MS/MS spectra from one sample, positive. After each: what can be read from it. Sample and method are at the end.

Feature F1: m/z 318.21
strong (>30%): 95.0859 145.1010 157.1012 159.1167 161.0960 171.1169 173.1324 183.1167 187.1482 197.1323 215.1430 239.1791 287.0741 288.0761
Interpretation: Low-mass fragments fit 95.0859 C7H11+. No confident formula. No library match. Eluted at 205 s.

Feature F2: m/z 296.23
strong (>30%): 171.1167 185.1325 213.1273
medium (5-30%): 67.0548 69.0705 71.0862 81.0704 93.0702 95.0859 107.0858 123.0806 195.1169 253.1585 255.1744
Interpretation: Low-mass fragments fit 95.0859 C7H11+, 93.0702 C7H9+, 81.0704 C6H9+, 71.0862 C5H11+, 69.0705 C5H9+, 67.0548 C5H7+. No confident formula. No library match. Eluted at 217 s.

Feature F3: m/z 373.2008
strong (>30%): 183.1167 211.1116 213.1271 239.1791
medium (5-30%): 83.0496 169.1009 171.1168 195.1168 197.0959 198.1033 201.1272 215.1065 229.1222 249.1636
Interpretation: No confident formula. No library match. Eluted at 210 s.

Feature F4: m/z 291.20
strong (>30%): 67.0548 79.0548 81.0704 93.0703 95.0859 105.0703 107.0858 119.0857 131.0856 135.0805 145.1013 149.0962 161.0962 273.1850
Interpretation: Low-mass fragments fit 81.0704 C6H9+, 79.0548 C6H7+, 67.0548 C5H7+. No confident formula. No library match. Eluted at 218 s.

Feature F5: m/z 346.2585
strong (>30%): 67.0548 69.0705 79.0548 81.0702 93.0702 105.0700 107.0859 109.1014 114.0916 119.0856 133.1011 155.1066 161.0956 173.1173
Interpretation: Low-mass fragments fit 119.0856 C9H11+, 109.1014 C8H13+, 107.0859 C8H11+, 105.0700 C8H9+, 93.0702 C7H9+, 81.0702 C6H9+, 79.0548 C6H7+, 69.0705 C5H9+, 67.0548 C5H7+. No confident formula. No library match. Eluted at 202 s.

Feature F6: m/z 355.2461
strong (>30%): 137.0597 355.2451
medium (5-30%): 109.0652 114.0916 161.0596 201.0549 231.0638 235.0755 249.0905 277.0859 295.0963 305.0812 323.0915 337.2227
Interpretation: No confident formula. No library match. Eluted at 208 s.

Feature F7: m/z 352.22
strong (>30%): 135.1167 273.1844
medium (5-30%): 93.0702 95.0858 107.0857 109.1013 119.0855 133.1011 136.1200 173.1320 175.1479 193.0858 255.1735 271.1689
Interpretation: Low-mass fragments fit 119.0855 C9H11+, 109.1013 C8H13+, 107.0857 C8H11+, 95.0858 C7H11+, 93.0702 C7H9+. No confident formula. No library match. Eluted at 213 s.

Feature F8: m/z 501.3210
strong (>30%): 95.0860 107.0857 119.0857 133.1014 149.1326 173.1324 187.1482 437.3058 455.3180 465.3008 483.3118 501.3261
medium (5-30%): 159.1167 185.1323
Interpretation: Low-mass fragments fit 149.1326 C11H17+, 119.0857 C9H11+, 107.0857 C8H11+, 95.0860 C7H11+. No confident formula. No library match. Eluted at 218 s.

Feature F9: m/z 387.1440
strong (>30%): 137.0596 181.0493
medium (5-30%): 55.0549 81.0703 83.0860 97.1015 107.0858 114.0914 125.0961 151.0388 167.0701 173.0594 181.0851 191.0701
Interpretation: Low-mass fragments fit 107.0858 C8H11+, 97.1015 C7H13+, 83.0860 C6H11+, 81.0703 C6H9+, 55.0549 C4H7+. No confident formula. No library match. Eluted at 210 s.

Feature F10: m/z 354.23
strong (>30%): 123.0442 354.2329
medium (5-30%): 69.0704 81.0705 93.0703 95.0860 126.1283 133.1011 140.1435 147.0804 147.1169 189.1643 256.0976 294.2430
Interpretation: Low-mass fragments fit 140.1435 C9H18N+, 126.1283 C8H16N+, 95.0860 C7H11+, 93.0703 C7H9+, 81.0705 C6H9+, 69.0704 C5H9+. No confident formula. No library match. Eluted at 217 s.

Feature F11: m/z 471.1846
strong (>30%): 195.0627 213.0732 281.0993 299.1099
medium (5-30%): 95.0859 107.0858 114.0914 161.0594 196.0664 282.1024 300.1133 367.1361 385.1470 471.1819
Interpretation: Low-mass fragments fit 107.0858 C8H11+, 95.0859 C7H11+. No confident formula. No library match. Eluted at 203 s.

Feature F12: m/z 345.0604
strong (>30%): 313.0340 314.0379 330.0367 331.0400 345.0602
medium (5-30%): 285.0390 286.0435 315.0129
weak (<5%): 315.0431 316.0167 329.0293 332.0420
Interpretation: No confident formula. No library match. Eluted at 216 s.

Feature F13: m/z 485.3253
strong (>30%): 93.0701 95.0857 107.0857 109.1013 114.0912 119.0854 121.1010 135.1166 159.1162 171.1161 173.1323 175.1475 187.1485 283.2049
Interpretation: Low-mass fragments fit 109.1013 C8H13+, 107.0857 C8H11+, 95.0857 C7H11+, 93.0701 C7H9+. No confident formula. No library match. Eluted at 202 s.

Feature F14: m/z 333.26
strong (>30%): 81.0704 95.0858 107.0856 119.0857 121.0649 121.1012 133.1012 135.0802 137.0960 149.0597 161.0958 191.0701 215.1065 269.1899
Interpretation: Low-mass fragments fit 119.0857 C9H11+, 107.0856 C8H11+, 95.0858 C7H11+, 81.0704 C6H9+. No confident formula. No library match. Eluted at 207 s.

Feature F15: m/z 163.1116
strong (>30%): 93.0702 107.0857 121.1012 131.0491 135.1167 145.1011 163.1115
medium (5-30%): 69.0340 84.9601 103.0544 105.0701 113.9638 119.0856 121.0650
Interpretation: Low-mass fragments fit 119.0856 C9H11+, 107.0857 C8H11+, 105.0701 C8H9+, 103.0544 C8H7+, 93.0702 C7H9+. No confident formula. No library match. Eluted at 222 s.

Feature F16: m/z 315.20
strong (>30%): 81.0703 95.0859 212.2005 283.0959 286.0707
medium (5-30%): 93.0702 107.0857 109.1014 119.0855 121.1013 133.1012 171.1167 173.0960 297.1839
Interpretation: Low-mass fragments fit 109.1014 C8H13+, 107.0857 C8H11+, 95.0859 C7H11+, 93.0702 C7H9+, 81.0703 C6H9+. No confident formula. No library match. Eluted at 209 s.

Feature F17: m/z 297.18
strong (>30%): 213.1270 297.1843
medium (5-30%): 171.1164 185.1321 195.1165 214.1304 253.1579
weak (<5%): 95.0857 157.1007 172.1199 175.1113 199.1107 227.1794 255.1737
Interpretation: Low-mass fragments fit 95.0857 C7H11+. No confident formula. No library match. Eluted at 217 s.

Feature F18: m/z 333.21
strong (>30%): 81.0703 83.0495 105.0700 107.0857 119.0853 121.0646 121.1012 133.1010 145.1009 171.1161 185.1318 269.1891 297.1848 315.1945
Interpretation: Low-mass fragments fit 107.0857 C8H11+, 105.0700 C8H9+, 81.0703 C6H9+. No confident formula. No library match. Eluted at 202 s.

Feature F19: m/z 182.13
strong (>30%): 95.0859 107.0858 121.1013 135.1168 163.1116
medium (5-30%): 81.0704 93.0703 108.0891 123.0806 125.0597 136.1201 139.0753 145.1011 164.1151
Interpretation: Low-mass fragments fit 107.0858 C8H11+, 95.0859 C7H11+, 93.0703 C7H9+, 81.0704 C6H9+. No confident formula. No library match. Eluted at 221 s.

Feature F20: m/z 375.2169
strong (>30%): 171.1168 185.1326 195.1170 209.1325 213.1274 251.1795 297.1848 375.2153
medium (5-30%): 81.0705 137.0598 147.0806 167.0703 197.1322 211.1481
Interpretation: Low-mass fragments fit 81.0705 C6H9+. No confident formula. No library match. Eluted at 206 s.

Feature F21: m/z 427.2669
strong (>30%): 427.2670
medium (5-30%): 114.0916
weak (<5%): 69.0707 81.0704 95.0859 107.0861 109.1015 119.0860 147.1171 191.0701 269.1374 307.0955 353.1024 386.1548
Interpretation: Low-mass fragments fit 119.0860 C9H11+, 109.1015 C8H13+, 107.0861 C8H11+, 95.0859 C7H11+, 81.0704 C6H9+, 69.0707 C5H9+. No confident formula. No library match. Eluted at 206 s.

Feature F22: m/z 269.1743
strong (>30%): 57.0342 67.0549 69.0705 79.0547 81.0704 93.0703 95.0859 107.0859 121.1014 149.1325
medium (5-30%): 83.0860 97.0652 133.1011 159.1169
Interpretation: Low-mass fragments fit 107.0859 C8H11+, 95.0859 C7H11+, 93.0703 C7H9+, 83.0860 C6H11+, 81.0704 C6H9+, 79.0547 C6H7+, 69.0705 C5H9+, 67.0549 C5H7+, 57.0342 C3H5O+. No confident formula. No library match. Eluted at 217 s.

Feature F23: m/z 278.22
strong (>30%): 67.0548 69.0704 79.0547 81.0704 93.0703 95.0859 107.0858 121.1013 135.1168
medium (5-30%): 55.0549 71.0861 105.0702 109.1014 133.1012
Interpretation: Tentative composition C18H29O2+. What was isolated is the M+1 isotope of that ion. Confidence 0.66. Eluted at 214 s.

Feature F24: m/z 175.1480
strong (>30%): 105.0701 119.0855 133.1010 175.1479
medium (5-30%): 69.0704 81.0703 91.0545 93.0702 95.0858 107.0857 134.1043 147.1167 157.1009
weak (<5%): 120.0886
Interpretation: Low-mass fragments fit 119.0855 C9H11+, 107.0857 C8H11+, 105.0701 C8H9+, 95.0858 C7H11+, 93.0702 C7H9+, 91.0545 C7H7+, 81.0703 C6H9+, 69.0704 C5H9+. No confident formula. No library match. Eluted at 208 s.

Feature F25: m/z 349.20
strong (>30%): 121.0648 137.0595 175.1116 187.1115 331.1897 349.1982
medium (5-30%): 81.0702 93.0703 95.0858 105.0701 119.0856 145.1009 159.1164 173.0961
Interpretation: Low-mass fragments fit 119.0856 C9H11+, 105.0701 C8H9+, 95.0858 C7H11+, 93.0703 C7H9+, 81.0702 C6H9+. No confident formula. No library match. Eluted at 206 s.

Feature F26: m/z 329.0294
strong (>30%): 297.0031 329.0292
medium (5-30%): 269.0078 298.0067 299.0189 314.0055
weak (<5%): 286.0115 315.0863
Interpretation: No confident formula. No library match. Eluted at 208 s.

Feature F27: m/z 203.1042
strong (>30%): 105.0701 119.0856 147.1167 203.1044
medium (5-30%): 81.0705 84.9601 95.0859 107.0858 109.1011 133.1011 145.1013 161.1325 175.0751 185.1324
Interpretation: Low-mass fragments fit 119.0856 C9H11+, 109.1011 C8H13+, 107.0858 C8H11+, 105.0701 C8H9+, 95.0859 C7H11+, 81.0705 C6H9+. No confident formula. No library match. Eluted at 222 s.

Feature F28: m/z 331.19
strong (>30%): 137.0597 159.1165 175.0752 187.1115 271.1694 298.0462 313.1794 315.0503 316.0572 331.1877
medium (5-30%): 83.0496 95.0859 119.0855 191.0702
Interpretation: Low-mass fragments fit 119.0855 C9H11+, 95.0859 C7H11+. No confident formula. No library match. Eluted at 209 s.

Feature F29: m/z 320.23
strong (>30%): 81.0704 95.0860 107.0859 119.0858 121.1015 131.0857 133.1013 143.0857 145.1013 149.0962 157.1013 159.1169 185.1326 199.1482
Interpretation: Ion C20H31O3+, likely [M+H]+ of C20H30O3; structure open. What was isolated is the M+1 isotope of that ion. Confidence 0.74. Eluted at 223 s.

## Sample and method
Organism or sample type: Euphorbiaceae
Instrument: Q-Exactive Plus
Study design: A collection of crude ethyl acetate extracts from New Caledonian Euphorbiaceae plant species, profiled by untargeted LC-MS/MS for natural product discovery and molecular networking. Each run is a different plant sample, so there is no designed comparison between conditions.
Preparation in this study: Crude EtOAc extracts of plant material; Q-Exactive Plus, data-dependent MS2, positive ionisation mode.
Method: Q-Exactive Plus, ddMS2, positive mode
Setting: New Caledonia
Extract: ethyl acetate
Material: plant crude extract
Study: New Caledonian Euphorbiaceae part1
